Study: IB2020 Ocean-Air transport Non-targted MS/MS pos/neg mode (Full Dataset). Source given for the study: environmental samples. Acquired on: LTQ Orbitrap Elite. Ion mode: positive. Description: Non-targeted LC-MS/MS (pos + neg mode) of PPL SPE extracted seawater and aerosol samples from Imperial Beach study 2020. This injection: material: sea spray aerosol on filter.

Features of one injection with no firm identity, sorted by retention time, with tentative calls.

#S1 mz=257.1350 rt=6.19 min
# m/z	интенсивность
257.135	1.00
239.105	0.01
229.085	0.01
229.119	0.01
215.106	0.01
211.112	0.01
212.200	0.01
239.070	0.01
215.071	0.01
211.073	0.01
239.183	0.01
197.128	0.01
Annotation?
Composition C11H22NaO5+; not identified further. This ion alone may not settle the call.

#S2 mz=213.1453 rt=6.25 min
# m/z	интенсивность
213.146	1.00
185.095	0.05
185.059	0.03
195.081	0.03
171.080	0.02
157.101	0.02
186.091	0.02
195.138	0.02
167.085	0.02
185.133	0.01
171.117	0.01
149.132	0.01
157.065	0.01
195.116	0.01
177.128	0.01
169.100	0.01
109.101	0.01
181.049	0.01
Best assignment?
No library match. Formula: undetermined.

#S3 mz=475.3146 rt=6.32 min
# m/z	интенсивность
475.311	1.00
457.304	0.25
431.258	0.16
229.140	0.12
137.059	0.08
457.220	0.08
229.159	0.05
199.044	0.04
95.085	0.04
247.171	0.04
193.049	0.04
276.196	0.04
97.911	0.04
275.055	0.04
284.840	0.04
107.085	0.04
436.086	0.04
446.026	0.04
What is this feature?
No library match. Formula: undetermined. Neutral losses: H2O to 457.304. Fragments with one fitting formula: 137.059 C8H9O2+, 107.085 C8H11+, 95.085 C7H11+.

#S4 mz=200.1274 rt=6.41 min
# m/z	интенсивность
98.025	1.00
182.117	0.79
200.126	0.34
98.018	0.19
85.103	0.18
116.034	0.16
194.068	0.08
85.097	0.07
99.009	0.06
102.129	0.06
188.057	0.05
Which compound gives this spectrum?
Ion C10H18NO3+, likely [M+H]+ of C10H17NO3; structure open.

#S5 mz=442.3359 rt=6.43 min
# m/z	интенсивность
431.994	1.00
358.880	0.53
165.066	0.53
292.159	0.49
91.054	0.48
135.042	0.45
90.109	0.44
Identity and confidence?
Composition C21H48NO8+; not identified further. A better scan would help confirm this.

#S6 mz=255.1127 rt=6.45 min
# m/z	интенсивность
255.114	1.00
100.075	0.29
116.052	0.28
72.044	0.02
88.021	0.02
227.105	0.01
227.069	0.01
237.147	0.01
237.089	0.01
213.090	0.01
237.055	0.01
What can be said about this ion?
[M+Na]+ of C10H20N2O2S; best candidate, uncertain: diethylcarbamothioyl N,N-diethylcarbamate, CCN(CC)C(=O)OC(=S)N(CC)CC.
Peak formulas, by exact mass: 72.044 C3H6NO+; 88.021 C3H6NS+; 100.075 C5H10NO+; 116.052 C5H10NS+; 255.114 C10H20N2NaO2S+ precursor

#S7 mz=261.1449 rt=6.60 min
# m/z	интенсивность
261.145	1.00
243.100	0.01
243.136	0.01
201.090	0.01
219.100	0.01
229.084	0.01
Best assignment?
Composition C14H22NaO3+; not identified further. This ion alone may not settle the call.

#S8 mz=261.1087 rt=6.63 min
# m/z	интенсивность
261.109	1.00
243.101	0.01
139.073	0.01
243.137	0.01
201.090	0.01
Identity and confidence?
Best ion formula, uncertain: C13H18NaO4+. A better scan would help confirm this.

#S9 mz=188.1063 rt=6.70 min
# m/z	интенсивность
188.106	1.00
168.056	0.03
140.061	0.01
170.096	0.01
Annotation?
Best ion formula, uncertain: C12H14NO+.

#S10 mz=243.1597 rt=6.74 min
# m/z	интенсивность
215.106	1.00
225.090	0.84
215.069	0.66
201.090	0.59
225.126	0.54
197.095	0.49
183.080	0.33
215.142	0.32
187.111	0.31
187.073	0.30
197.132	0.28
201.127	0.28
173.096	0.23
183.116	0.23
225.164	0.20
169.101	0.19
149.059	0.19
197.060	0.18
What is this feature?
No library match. Formula: undetermined. Fragments with one fitting formula: 169.101 C13H13+.

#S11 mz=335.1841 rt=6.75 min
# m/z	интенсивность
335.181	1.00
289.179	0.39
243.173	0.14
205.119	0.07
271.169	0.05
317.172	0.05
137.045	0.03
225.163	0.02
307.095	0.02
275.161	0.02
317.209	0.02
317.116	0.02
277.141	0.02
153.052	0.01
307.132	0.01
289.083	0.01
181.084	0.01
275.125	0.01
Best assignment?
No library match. Ranked ion formulas (unconfirmed): C19H27O5+, score 0.94. The first would be C19H26O5 as [M+H]+. Assuming C19H27O5+: peaks explained: 289.179 C18H25O3+, 271.169 C18H23O2+, 243.173 C17H23O+, 225.163 C17H21+. Neutral losses: CH2O2 to 289.179, CH2O2 + H2O to 271.169.

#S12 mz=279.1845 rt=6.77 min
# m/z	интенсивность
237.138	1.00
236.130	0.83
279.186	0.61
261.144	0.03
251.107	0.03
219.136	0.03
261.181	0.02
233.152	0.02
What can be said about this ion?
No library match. Ranked ion formulas (unconfirmed): C19H23N2+, score 0.90. The first would be C19H22N2 as [M+H]+. Neutral losses: C3H6 to 237.138.

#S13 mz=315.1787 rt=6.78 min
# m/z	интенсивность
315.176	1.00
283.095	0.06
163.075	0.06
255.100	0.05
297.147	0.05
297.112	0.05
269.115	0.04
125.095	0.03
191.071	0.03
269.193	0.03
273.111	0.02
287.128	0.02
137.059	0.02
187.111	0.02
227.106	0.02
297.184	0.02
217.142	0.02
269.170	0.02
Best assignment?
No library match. Formula: undetermined. Fragments with one fitting formula: 125.095 C8H13O+.

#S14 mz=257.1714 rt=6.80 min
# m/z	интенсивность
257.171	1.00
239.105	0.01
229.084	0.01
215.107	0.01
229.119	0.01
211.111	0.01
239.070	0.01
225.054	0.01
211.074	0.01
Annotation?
Composition C12H26NaO4+; not identified further. This ion alone may not settle the call.

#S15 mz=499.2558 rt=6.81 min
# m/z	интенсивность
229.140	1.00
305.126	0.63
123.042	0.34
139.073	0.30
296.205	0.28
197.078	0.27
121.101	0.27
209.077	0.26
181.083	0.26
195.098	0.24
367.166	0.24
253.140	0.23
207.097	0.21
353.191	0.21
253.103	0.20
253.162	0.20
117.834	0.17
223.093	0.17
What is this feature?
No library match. Formula: undetermined. Fragments with one fitting formula: 121.101 C9H13+.
